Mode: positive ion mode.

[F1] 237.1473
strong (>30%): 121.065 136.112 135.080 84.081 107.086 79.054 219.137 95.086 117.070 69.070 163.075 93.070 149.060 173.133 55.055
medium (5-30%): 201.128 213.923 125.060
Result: Mass differences fit H2O to 219.137, CH2O2 + H2O to 173.133. By mass alone: 173.133 C13H17+, 135.080 C9H11O+, 125.060 C7H9O2+, 121.065 C8H9O+, 117.070 C9H9+, 107.086 C8H11+, 95.086 C7H11+, 93.070 C7H9+, 84.081 C5H10N+, 79.054 C6H7+, 69.070 C5H9+, 55.055 C4H7+. Commonly read as 84.081 (lysine or pipecolate immonium), though other structures fit. It comes off at 1.9 min.

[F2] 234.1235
strong (>30%): 234.125 [precursor]
medium (5-30%): 216.113 [C12H14N3O+ (loss of H2O)] 84.081 [C5H10N+] 160.134 70.065 [C4H8N+] 110.071 [C5H8N3+] 86.097 [C5H12N+]
weak (<5%): 210.952 81.070 [C6H9+] 179.107 [C11H15O2+ (loss of CHN3)] 175.112 161.061 156.078 [C6H10N3O2+ (loss of C6H6)] 69.070 [C5H9+] 217.120 [C12H15N3O+•] 84.960 120.081 [C8H10N+] 121.065 [C8H9O+]
Result: Tentative composition C12H16N3O2+. This scan alone may not settle the call. Confidence 0.76. It comes off at 1.9 min.

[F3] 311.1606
strong (>30%): 311.160 [precursor]
medium (5-30%): 211.108 [C10H15N2O3+] 193.097 [C10H13N2O2+]
weak (<5%): 293.151 [C15H21N2O4+ (loss of H2O)] 101.060 [C5H9O2+] 55.055 [C4H7+] 84.081 [C5H10N+] 264.171 112.039 [C5H6NO2+] 70.065 [C4H8N+] 265.154 [C14H21N2O3+ (loss of CH2O2)] 116.071 [C5H10NO2+] 83.049 [C5H7O+] 210.132 86.097 [C5H12N+] 173.060 110.072 130.087 [C6H12NO2+]
Result: Tentative composition C15H23N2O5+. Confidence 0.68. It comes off at 1.9 min.
Structure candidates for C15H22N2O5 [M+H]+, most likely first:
5-[[3-(4-carboxybutoxy)-2-pyridinyl]amino]pentanoic acid, O=C(O)CCCCNc1ncccc1OCCCCC(=O)O (0.31)
O=C(O)CCCCN(CCCCC(=O)O)c1ncccc1O (in silico) (0.03)
something else (0.66)

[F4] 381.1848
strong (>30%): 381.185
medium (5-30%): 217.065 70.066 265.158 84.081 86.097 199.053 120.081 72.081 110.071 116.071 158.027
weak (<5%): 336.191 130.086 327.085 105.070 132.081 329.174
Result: Tentative composition C18H26N3O6+. What was isolated is the M+1 isotope of that ion. Confidence 0.68. It comes off at 1.9 min.

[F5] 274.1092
strong (>30%): 70.066 [C4H8N+]
medium (5-30%): 197.081 [C10H13O4+ (loss of C2H7NS)] 151.076 [C9H11O2+] 105.070 [C8H9+] 179.070 [C10H11O3+ (loss of C2H9NOS)] 91.054 [C7H7+] 133.065 [C9H9O+] 228.160 119.049 [C8H7O+] 257.084 [C12H17O4S+ (loss of NH3)] 84.081 [C5H10N+] 137.060 [C8H9O2+] 86.097 [C5H12N+] 210.149 [C12H20NO2+ (loss of O2S)] 161.060 [C10H9O2+] 274.108 [precursor] 67.055 [C5H7+] 93.070 [C7H9+]
Result: Tentative composition C12H20NO4S+. This scan alone may not settle the call. Confidence 0.82. It comes off at 1.9 min.

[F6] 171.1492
strong (>30%): 171.149 [precursor] 100.112 [C6H14N+ (loss of C3H5NO)] 89.071 [C3H9N2O+ (loss of C6H10)] 148.977 72.045 [C3H6NO+ (loss of C6H13N)] 142.147 130.966
medium (5-30%): 130.061 88.953 125.961 113.107 [C6H13N2+ (loss of C3H6O)] 107.950 97.065 [C6H9O+ (loss of C3H10N2)] 83.086 [C6H11+ (loss of C3H8N2O)] 89.940 126.091 [C7H12NO+ (loss of C2H7N)] 72.081 [C4H10N+ (loss of C5H9NO)] 55.055 [C4H7+]
Result: C9H19N2O+; most likely C9H18N2O as [M+H]+. No structure assigned. Confidence 0.88. It comes off at 1.9 min.
Structure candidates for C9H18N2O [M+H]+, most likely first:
3-Cyclohexyl-1,1-dimethylurea, CN(C)C(=O)NC1CCCCC1 (0.13)
1-Cyclohexyl-3-ethylurea, CCNC(=O)NC1CCCCC1 (0.03)
something else (0.84)

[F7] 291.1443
strong (>30%): 70.065 [C4H8N+] 112.087 [C5H10N3+]
medium (5-30%): 291.143 [precursor] 274.201 132.084 84.081 [C5H10N+]
weak (<5%): 118.086 [C5H12NO2+] 71.069 98.097 113.090 86.096 162.055 195.137 180.102 256.191 116.071 72.081 62.061
Result: Tentative composition C14H19N4O3+. This spectrum alone may not be enough to confirm it. Confidence 0.53. It comes off at 1.9 min.

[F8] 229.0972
strong (>30%): 229.097 [precursor] 183.092 [C12H11N2+ (loss of CH2O2)]
medium (5-30%): 184.095 84.081
weak (<5%): 188.070 [C11H10NO2+ (loss of C2H3N)] 105.070 [C8H9+] 107.049 [C7H7O+] 86.096 70.065 [C4H8N+] 146.060 [C9H8NO+ (loss of C4H5NO)] 72.081 147.117 127.033 165.054 131.049 116.071 129.102 186.107
Result: Tentative composition C13H13N2O2+. Confidence 0.76. It comes off at 1.9 min.
Structure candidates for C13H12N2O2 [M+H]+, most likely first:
CC1=NC(C(=O)O)Cc2c1[nH]c1ccccc21 (0.32)
something else (0.68)

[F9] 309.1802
strong (>30%): 309.180 [precursor]
medium (5-30%): 209.128 [C11H17N2O2+] 101.060 [C5H9O2+] 55.055 [C4H7+]
weak (<5%): 264.170 210.133 84.081 [C5H10N+] 83.049 [C5H7O+] 70.066 [C4H8N+] 147.092 [C9H11N2+] 109.076 [C6H9N2+] 142.050 [C6H8NO3+] 86.096 [C5H12N+] 191.118 [C11H15N2O+] 146.027 110.071 177.054 [C10H9O3+] 130.086 [C6H12NO2+]
Result: Tentative composition C16H25N2O4+. Confidence 0.58. It comes off at 1.9 min.

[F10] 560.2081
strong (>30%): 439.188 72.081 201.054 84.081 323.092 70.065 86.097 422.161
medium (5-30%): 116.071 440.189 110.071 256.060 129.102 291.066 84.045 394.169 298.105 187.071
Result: By mass alone: 116.071 C5H10NO2+, 110.071 C5H8N3+, 86.097 C5H12N+, 84.081 C5H10N+, 84.045 C4H6NO+, 72.081 C4H10N+, 70.065 C4H8N+. Commonly read as 110.071 (histidine immonium), 86.097 (leucine or isoleucine immonium), 84.081 (lysine or pipecolate immonium), though other structures fit. It comes off at 1.9 min.

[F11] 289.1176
strong (>30%): 216.102 [C13H14NO2+ (loss of C2H3NO2)] 170.096 [C12H12N+] 272.091 [C15H14NO4+ (loss of NH3)]
medium (5-30%): 289.118 [precursor] 180.081 [C13H10N+] 217.105 210.091 [C14H12NO+ (loss of CH5NO3)] 226.086 [C14H12NO2+ (loss of CH5NO2)] 144.081 [C10H10N+] 84.081 [C5H10N+] 188.071 [C11H10NO2+] 266.034 227.086 72.081 [C4H10N+] 86.097 [C5H12N+] 198.092 [C13H12NO+ (loss of C2H5NO3)] 70.065 [C4H8N+] 146.060 [C9H8NO+]
Result: Tentatively O=C(O)CCC1NC(C(=O)O)Cc2c1[nH]c1ccccc21 (C15H16N2O4, [M+H]+). Confidence 0.55. It comes off at 1.9 min.
Structure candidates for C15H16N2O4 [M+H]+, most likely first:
O=C(O)CCC1NC(C(=O)O)Cc2c1[nH]c1ccccc21 (0.55)
O=C(O)CCC1(C(=O)O)NCCc2c1[nH]c1ccccc21 (0.04)
something else (0.41)

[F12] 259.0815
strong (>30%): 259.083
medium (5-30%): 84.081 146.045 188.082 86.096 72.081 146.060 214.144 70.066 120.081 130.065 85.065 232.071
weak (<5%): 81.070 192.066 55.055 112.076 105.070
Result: Tentative composition C12H11N4O3+. This scan alone may not settle the call. It comes off at 1.9 min.

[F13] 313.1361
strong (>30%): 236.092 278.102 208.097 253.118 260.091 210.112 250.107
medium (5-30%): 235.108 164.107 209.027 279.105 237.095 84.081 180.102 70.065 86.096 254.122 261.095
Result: By mass alone: 86.096 C5H12N+, 84.081 C5H10N+, 70.065 C4H8N+. It comes off at 1.9 min.

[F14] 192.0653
strong (>30%): 146.060 [C9H8NO+ (loss of CH2O2)]
medium (5-30%): 192.065 [precursor] 147.063
Result: Tentatively 5-hydroxyindole-3-acetic acid, O=C(O)Cc1c[nH]c2ccc(O)cc12 (C10H9NO3, [M+H]+). Confidence 0.52. It comes off at 1.9 min.
Structure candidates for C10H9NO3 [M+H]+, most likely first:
5-hydroxyindole-3-acetic acid, O=C(O)Cc1c[nH]c2ccc(O)cc12 (0.52)
(2-oxo-2,3-dihydro-1H-indol-3-yl)acetic acid, O=C(O)CC1C(O)=Nc2ccccc21 (0.04)
something else (0.44)

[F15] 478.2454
strong (>30%): 192.065 [C10H10NO3+] 146.060 [C9H8NO+]
medium (5-30%): 269.174 [C15H25O4+] 193.069 70.065 [C4H8N+] 147.063 86.096 [C5H12N+]
weak (<5%): 84.081 [C5H10N+] 251.164 233.154 114.066 116.071 270.178
Result: Tentative composition C25H36NO8+. Confidence 0.61. It comes off at 1.9 min.

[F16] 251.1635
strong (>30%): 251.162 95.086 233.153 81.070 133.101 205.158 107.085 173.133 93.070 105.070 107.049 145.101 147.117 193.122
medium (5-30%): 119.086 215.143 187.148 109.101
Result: Mass differences fit H2O to 233.153, 2 H2O to 215.143, CH2O2 to 205.158, CH2O2 + H2O to 187.148. By mass alone: 173.133 C13H17+, 147.117 C11H15+, 145.101 C11H13+, 119.086 C9H11+, 109.101 C8H13+, 107.085 C8H11+, 105.070 C8H9+, 95.086 C7H11+, 93.070 C7H9+, 81.070 C6H9+. It comes off at 2.0 min.

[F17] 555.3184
strong (>30%): 100.076 [C5H10NO+] 555.318 [precursor]
medium (5-30%): 537.309 [C30H41N4O5+ (loss of H2O)] 155.118 [C8H15N2O+] 171.149 [C9H19N2O+] 538.312 421.213 [C25H29N2O4+] 70.065 [C4H8N+] 84.081 [C5H10N+] 225.092 [C15H13O2+]
weak (<5%): 101.079 72.081 72.045 99.092 116.071 86.097
Result: C30H43N4O6+; most likely C30H42N4O6 as [M+H]+. No structure assigned. This scan alone may not settle the call. Confidence 0.83. It comes off at 2.0 min.

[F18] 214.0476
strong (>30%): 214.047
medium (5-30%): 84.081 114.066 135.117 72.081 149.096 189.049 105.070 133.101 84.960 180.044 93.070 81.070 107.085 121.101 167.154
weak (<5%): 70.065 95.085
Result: Tentative composition C10H9NNaO3+. It comes off at 2.0 min.

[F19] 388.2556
strong (>30%): 89.060 [C4H9O2+] 133.086
medium (5-30%): 371.228 [C16H35O9+ (loss of NH3)] 177.112 [C8H17O4+] 84.081
weak (<5%): 86.097 87.044 [C4H7O2+] 90.063 134.089 372.231 116.071 283.175 70.066 114.066 72.081 120.081 327.201
Result: Likely Octaethylene glycol, OCCOCCOCCOCCOCCOCCOCCOCCO (C16H34O9, [M+NH4]+). Likely class: Organooxygen compounds. Confidence 0.89. It comes off at 2.0 min.
Structure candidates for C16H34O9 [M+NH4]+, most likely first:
Octaethylene glycol, OCCOCCOCCOCCOCCOCCOCCOCCO (0.89)
something else (0.11)

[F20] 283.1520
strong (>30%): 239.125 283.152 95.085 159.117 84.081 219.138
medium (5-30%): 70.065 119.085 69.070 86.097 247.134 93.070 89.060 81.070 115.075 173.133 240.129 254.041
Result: By mass alone: 173.133 C13H17+, 159.117 C12H15+, 119.085 C9H11+, 95.085 C7H11+, 93.070 C7H9+, 89.060 C4H9O2+, 86.097 C5H12N+, 84.081 C5H10N+, 81.070 C6H9+, 70.065 C4H8N+, 69.070 C5H9+. Commonly read as 86.097 (leucine or isoleucine immonium), 84.081 (lysine or pipecolate immonium), 70.065 (proline immonium), though other structures fit. It comes off at 2.0 min.

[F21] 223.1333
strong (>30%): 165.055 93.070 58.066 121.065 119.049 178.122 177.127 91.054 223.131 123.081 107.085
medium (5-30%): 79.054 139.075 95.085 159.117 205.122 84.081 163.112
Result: Mass differences fit H2O to 205.122, CH2O2 to 177.127, C2H4O2 to 163.112, CH2O2 + H2O to 159.117. By mass alone: 163.112 C11H15O+, 159.117 C12H15+, 123.081 C8H11O+, 107.085 C8H11+, 95.085 C7H11+, 93.070 C7H9+, 91.054 C7H7+, 84.081 C5H10N+, 79.054 C6H7+, 58.066 C3H8N+. Commonly read as 91.054 (benzyl or tropylium), 84.081 (lysine or pipecolate immonium), though other structures fit. It comes off at 2.0 min.

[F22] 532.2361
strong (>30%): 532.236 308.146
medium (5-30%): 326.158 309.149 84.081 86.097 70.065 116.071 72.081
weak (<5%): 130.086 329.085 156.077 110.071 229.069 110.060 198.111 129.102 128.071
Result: By mass alone: 116.071 C5H10NO2+, 86.097 C5H12N+, 84.081 C5H10N+, 72.081 C4H10N+, 70.065 C4H8N+. Commonly read as 84.081 (lysine or pipecolate immonium), though other structures fit. It comes off at 2.0 min.

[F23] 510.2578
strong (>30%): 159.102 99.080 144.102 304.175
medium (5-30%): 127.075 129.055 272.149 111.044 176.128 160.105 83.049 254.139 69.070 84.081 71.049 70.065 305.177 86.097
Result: By mass alone: 159.102 C8H15O3+, 129.055 C6H9O3+, 127.075 C7H11O2+, 111.044 C6H7O2+, 86.097 C5H12N+, 84.081 C5H10N+, 83.049 C5H7O+, 71.049 C4H7O+, 70.065 C4H8N+, 69.070 C5H9+. It comes off at 2.0 min.

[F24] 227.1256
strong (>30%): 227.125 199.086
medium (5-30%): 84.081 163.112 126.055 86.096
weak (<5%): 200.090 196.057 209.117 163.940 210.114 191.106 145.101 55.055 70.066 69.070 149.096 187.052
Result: By mass alone: 86.096 C5H12N+, 84.081 C5H10N+, 70.066 C4H8N+, 69.070 C5H9+, 55.055 C4H7+. Commonly read as 86.096 (leucine or isoleucine immonium), 84.081 (lysine or pipecolate immonium), though other structures fit. It comes off at 2.0 min.

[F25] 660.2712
strong (>30%): 176.055 [C6H10NO5+]
medium (5-30%): 158.045 [C6H8NO4+] 140.034 [C6H6NO3+] 70.066 [C4H8N+] 415.267 [C22H39O7+] 85.029 [C4H5O2+]
weak (<5%): 84.081 [C5H10N+] 86.096 [C5H12N+] 177.059 116.071 579.317 72.081 112.113 338.108 145.087 643.615 83.049
Result: C26H46NO18+; most likely C26H45NO18 as [M+H]+. No structure assigned. Likely class: Organooxygen compounds. Confidence 0.71. It comes off at 2.0 min.

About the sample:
Organism: Mus musculus
Mass spectrometer: Q Exactive
Study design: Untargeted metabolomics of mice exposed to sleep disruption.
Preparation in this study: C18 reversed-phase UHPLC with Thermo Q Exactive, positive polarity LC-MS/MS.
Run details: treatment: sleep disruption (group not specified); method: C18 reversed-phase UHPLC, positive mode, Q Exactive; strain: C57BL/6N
Data set: ONR MouseStudy
MassIVE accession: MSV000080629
